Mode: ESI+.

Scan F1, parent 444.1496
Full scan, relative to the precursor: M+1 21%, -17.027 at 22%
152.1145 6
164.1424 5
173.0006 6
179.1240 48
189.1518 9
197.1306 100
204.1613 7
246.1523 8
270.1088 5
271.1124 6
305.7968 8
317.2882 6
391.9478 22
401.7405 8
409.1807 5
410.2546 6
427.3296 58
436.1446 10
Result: The ion is C19H26NO11+. This scan alone may not settle the call. Some main peaks are unassigned, so the spectrum may be mixed. Retention time: 53.5 min. CE 35.

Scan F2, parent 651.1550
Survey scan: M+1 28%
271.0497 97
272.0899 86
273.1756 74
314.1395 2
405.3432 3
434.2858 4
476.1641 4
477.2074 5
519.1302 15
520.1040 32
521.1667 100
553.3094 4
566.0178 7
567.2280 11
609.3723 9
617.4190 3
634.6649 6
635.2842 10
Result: The ion is C29H31O17+. This scan alone may not settle the call. Estimated probability 0.98. Retention time: 53.5 min. CE 35.
Peak assignments: 272.0899: C12H16O7+•; 519.1302: C28H23O10+; 520.1040: C20H24O16+•; 521.1667: C25H29O12+

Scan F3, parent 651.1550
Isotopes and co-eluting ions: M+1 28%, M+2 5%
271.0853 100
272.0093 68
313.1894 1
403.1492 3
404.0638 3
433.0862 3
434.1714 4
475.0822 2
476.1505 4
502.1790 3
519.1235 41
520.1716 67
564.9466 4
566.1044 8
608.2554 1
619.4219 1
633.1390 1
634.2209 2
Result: The ion is C29H31O17+. This scan alone may not settle the call. Some main peaks are unassigned, so the spectrum may be mixed. Retention time: 53.3 min. CE 35.

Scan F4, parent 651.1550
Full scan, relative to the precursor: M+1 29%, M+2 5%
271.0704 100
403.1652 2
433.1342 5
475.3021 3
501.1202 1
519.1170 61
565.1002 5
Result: The ion is C29H31O17+. This scan alone may not settle the call. Some main peaks are unassigned, so the spectrum may be mixed. Retention time: 53.3 min. CE 35.

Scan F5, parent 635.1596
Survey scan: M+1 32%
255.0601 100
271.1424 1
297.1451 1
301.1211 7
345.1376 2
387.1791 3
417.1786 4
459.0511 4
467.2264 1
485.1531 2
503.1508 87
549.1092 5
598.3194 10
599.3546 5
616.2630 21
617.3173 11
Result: The ion is C29H31O16+. This scan alone may not settle the call. Some main peaks are unassigned, so the spectrum may be mixed. Retention time: 53.5 min. CE 35.

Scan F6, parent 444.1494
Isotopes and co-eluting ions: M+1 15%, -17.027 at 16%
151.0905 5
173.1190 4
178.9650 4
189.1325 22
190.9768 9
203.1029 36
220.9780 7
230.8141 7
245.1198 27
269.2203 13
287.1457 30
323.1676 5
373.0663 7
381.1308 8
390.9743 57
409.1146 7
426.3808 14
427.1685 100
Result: The ion is C19H26NO11+. This scan alone may not settle the call. Some main peaks are unassigned, so the spectrum may be mixed. Retention time: 53.2 min. CE 35.

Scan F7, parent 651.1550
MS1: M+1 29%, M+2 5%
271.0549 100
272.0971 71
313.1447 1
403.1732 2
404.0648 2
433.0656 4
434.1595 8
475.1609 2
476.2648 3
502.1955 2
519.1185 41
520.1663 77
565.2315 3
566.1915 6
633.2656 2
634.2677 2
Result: The ion is C29H31O17+. This scan alone may not settle the call. Some main peaks are unassigned, so the spectrum may be mixed. Retention time: 53.3 min. CE 35.

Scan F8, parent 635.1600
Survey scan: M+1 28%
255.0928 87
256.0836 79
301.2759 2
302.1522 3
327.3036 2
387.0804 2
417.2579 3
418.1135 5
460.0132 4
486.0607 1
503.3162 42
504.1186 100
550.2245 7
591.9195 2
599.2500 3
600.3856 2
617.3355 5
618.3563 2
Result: The ion is C29H31O16+. This scan alone may not settle the call. Some main peaks are unassigned, so the spectrum may be mixed. Retention time: 53.6 min. CE 35.

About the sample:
Listed for the study as a whole: Petroselinum crispum, blank sample
Mass spectrometer: LTQ-FT (Thermo Fisher Scientific)
This injection: cultivar: Paramount; tissue: shoot; treatment: greenhouse grown, 34S labeled
Study: LC-MS analysis of parsley
Repository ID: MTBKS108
